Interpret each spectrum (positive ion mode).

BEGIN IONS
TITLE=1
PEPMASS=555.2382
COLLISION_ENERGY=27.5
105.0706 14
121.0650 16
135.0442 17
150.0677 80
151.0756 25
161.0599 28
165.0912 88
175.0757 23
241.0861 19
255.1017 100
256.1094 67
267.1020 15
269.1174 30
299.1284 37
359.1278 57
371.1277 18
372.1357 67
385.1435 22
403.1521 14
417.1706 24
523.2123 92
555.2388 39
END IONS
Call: Tentative composition C34H35O7+. Estimated probability 0.81.
Peak assignments: 105.0706 C8H9+; 121.0650 C8H9O+; 135.0442 C8H7O2+; 150.0677 C9H10O2+•; 151.0756 C9H11O2+; 161.0599 C10H9O2+; 165.0912 C10H13O2+; 175.0757 C11H11O2+; 241.0861 C15H13O3+; 255.1017 C16H15O3+; 256.1094 C16H16O3+•; 267.1020 C17H15O3+; 269.1174 C17H17O3+; 299.1284 C18H19O4+; 359.1278 C23H19O4+; 371.1277 C24H19O4+; 372.1357 C24H20O4+•; 385.1435 C25H21O4+; 417.1706 C26H25O5+; 523.2123 C33H31O6+ loss of CH4O; 555.2388 precursor

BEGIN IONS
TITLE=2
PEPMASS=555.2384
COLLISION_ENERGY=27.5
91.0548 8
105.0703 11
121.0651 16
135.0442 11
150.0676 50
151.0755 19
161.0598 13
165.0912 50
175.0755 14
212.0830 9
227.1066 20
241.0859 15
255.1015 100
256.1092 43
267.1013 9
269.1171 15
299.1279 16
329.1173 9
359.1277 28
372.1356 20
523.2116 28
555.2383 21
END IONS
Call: Tentative composition C34H35O7+. Estimated probability 0.81.
Peak assignments: 91.0548 C7H7+; 105.0703 C8H9+; 121.0651 C8H9O+; 135.0442 C8H7O2+; 150.0676 C9H10O2+•; 151.0755 C9H11O2+; 161.0598 C10H9O2+; 165.0912 C10H13O2+; 175.0755 C11H11O2+; 227.1066 C15H15O2+; 241.0859 C15H13O3+; 255.1015 C16H15O3+; 256.1092 C16H16O3+•; 267.1013 C17H15O3+; 269.1171 C17H17O3+; 299.1279 C18H19O4+; 329.1173 C22H17O3+; 359.1277 C23H19O4+; 372.1356 C24H20O4+•; 523.2116 C33H31O6+ loss of CH4O; 555.2383 precursor

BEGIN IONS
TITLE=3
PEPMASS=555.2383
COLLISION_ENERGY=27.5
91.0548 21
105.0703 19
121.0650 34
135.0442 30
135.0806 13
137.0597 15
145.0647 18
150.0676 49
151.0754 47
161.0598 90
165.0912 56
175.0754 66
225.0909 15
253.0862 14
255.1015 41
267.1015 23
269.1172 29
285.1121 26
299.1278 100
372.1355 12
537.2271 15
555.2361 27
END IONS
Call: Tentative composition C34H35O7+. Estimated probability 0.81.
Peak assignments: 91.0548 C7H7+; 105.0703 C8H9+; 121.0650 C8H9O+; 135.0442 C8H7O2+; 135.0806 C9H11O+; 137.0597 C8H9O2+; 145.0647 C10H9O+; 150.0676 C9H10O2+•; 151.0754 C9H11O2+; 161.0598 C10H9O2+; 165.0912 C10H13O2+; 175.0754 C11H11O2+; 225.0909 C15H13O2+; 253.0862 C16H13O3+; 255.1015 C16H15O3+; 267.1015 C17H15O3+; 269.1172 C17H17O3+; 285.1121 C17H17O4+; 299.1278 C18H19O4+; 372.1355 C24H20O4+•; 537.2271 C34H33O6+ loss of H2O; 555.2361 precursor

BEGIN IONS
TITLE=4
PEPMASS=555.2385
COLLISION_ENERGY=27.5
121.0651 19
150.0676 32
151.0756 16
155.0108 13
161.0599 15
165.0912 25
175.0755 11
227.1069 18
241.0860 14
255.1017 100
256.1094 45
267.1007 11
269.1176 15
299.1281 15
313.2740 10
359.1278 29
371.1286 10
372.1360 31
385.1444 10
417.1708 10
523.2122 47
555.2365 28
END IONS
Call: Tentative composition C34H35O7+. Estimated probability 0.81.
Peak assignments: 121.0651 C8H9O+; 150.0676 C9H10O2+•; 151.0756 C9H11O2+; 161.0599 C10H9O2+; 165.0912 C10H13O2+; 175.0755 C11H11O2+; 227.1069 C15H15O2+; 241.0860 C15H13O3+; 255.1017 C16H15O3+; 256.1094 C16H16O3+•; 269.1176 C17H17O3+; 299.1281 C18H19O4+; 359.1278 C23H19O4+; 371.1286 C24H19O4+; 372.1360 C24H20O4+•; 385.1444 C25H21O4+; 417.1708 C26H25O5+; 523.2122 C33H31O6+ loss of CH4O; 555.2365 precursor

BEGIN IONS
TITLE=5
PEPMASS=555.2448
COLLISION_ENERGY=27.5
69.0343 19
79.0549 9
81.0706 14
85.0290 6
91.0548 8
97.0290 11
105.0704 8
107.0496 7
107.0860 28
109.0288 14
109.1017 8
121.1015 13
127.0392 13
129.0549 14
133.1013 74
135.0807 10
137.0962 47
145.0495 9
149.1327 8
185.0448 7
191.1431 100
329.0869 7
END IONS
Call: By mass alone: 149.1327 C11H17+, 145.0495 C6H9O4+, 137.0962 C9H13O+, 135.0807 C9H11O+, 133.1013 C10H13+, 129.0549 C6H9O3+, 127.0392 C6H7O3+, 121.1015 C9H13+, 109.1017 C8H13+, 109.0288 C6H5O2+, 107.0860 C8H11+, 107.0496 C7H7O+, 105.0704 C8H9+, 97.0290 C5H5O2+, 91.0548 C7H7+, 85.0290 C4H5O2+. Formula candidates: C27H39O12+ (87% of fragment height); C28H43O7S2+ (87% of fragment height); C28H35N4O8+ (83% of fragment height).

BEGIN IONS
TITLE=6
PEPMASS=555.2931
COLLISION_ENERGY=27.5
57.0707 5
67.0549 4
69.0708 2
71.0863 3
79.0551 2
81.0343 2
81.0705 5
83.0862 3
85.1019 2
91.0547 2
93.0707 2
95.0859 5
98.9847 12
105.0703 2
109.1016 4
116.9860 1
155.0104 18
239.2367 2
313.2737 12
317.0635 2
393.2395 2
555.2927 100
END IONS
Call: Tentatively the lipid LPI 16:0 (C25H49O12P, [M+H-H2O]+). Estimated probability 0.60.
Peak assignments: 57.0707 C4H9+; 67.0549 C5H7+; 69.0708 C5H9+; 71.0863 C5H11+; 79.0551 C6H7+; 81.0343 C5H5O+; 81.0705 C6H9+; 83.0862 C6H11+; 85.1019 C6H13+; 91.0547 C7H7+; 93.0707 C7H9+; 95.0859 C7H11+; 98.9847 H4O4P+; 105.0703 C8H9+; 109.1016 C8H13+; 155.0104 C3H8O5P+; 239.2367 C16H31O+; 313.2737 C19H37O3+; 317.0635 C9H18O10P+; 393.2395 C19H38O6P+; 555.2927 precursor

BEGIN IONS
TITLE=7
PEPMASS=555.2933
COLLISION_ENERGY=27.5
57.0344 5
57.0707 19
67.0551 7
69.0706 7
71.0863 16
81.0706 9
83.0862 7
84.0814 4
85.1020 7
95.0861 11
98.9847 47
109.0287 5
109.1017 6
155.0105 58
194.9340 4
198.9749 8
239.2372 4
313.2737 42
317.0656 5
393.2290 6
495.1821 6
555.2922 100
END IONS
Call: Likely the lipid LPI 16:0 (C25H49O12P, [M+H-H2O]+). Estimated probability 0.80.
Peak assignments: 57.0344 C3H5O+; 57.0707 C4H9+; 67.0551 C5H7+; 69.0706 C5H9+; 71.0863 C5H11+; 81.0706 C6H9+; 83.0862 C6H11+; 85.1020 C6H13+; 95.0861 C7H11+; 98.9847 H4O4P+; 109.0287 C6H5O2+; 109.1017 C8H13+; 155.0105 C3H8O5P+; 239.2372 C16H31O+; 313.2737 C19H37O3+; 555.2922 precursor

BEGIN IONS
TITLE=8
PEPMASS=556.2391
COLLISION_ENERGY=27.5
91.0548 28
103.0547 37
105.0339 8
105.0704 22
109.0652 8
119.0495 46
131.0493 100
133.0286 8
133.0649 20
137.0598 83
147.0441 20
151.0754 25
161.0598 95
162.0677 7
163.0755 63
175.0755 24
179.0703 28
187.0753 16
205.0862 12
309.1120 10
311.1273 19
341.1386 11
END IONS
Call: Tentatively COc1cc(C(OC2OC(CO)C(O)C(O)C2O)C(CO)Oc2ccc(C=CCO)cc2OC)ccc1O or a related isomer (C26H34O12, [M+NH4]+). Estimated probability 0.53.
Structure candidates for C26H34O12 [M+NH4]+, most likely first: Citrusin A, COc1cc(C=CCO)ccc1OC(CO)C(O)c1ccc(OC2OC(CO)C(O)C(O)C2O)c(OC)c1 (0.30); COc1ccc(C(OC2OC(CO)C(O)C(O)C2O)C(CO)Oc2ccc(C=CCO)cc2OC)cc1O (0.13); COc1cc(C(OC2OC(CO)C(O)C(O)C2O)C(CO)Oc2ccc(C=CCO)cc2OC)ccc1O (0.11); COc1cc(C(O)C(CO)Oc2ccc(C=CCOC3OC(CO)C(O)C(O)C3O)cc2OC)ccc1O (0.07); COc1cc(C(O)C(COC2OC(CO)C(O)C(O)C2O)Oc2ccc(C=CCO)cc2OC)ccc1O (0.07); not listed (0.32)
Peak assignments: 91.0548 C7H7+; 103.0547 C8H7+; 105.0339 C7H5O+; 105.0704 C8H9+; 109.0652 C7H9O+; 119.0495 C8H7O+; 131.0493 C9H7O+; 133.0286 C8H5O2+; 133.0649 C9H9O+; 137.0598 C8H9O2+; 147.0441 C9H7O2+; 151.0754 C9H11O2+; 161.0598 C10H9O2+; 163.0755 C10H11O2+; 175.0755 C11H11O2+; 179.0703 C10H11O3+; 187.0753 C12H11O2+; 205.0862 C12H13O3+

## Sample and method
Species named by the depositors: Stemona japonica
Acquired on: Q Exactive
Title: Reference metabolome of Stemona japonica, several tissues, redundant spectra removed
